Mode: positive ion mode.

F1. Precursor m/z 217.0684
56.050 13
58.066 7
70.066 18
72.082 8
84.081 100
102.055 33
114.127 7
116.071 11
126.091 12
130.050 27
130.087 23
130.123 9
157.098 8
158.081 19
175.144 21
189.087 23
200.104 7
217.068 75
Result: By mass alone: 70.066 C4H8N+. Possible markers: 70.066 (proline immonium). RT 1.3 min.

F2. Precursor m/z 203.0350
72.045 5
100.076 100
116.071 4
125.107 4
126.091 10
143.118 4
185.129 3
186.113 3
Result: Ion formula probably C6H12NaO4S+. Another ion of the same compound would help confirm this. Some main peaks are unassigned, so the spectrum may be mixed. RT 1.3 min.

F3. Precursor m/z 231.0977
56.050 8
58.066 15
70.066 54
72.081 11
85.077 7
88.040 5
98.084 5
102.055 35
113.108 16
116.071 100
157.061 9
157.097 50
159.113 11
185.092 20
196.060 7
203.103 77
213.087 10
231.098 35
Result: Likely formula C9H14N2O5 ([M+H]+, ion C9H15N2O5+). Estimated probability 0.85. RT 1.3 min.
Peak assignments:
m/z 56.050 C3H6N+
m/z 58.066 C3H8N+
m/z 70.066 C4H8N+
m/z 72.081 C4H10N+
m/z 85.077 C4H9N2+
m/z 88.040 C3H6NO2+
m/z 102.055 C4H8NO2+
m/z 113.108 C6H13N2+
m/z 116.071 C5H10NO2+
m/z 157.061 C6H9N2O3+ (loss of C3H6O2)
m/z 157.097 C7H13N2O2+ (loss of C2H2O3)
m/z 159.113 C7H15N2O2+ (loss of C2O3)
m/z 185.092 C8H13N2O3+ (loss of CH2O2)
m/z 196.060 C9H10NO4+ (loss of H2O + NH3)
m/z 203.103 C8H15N2O4+ (loss of CO)
m/z 213.087 C9H13N2O4+ (loss of H2O)
m/z 231.098 C9H15N2O5+ (precursor)

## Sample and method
Species: Homo sapiens
Study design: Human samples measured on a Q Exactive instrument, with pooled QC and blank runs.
Sample metadata: method: Q Exactive
Study: data grenoble-08-06-2020-blabla
Accession: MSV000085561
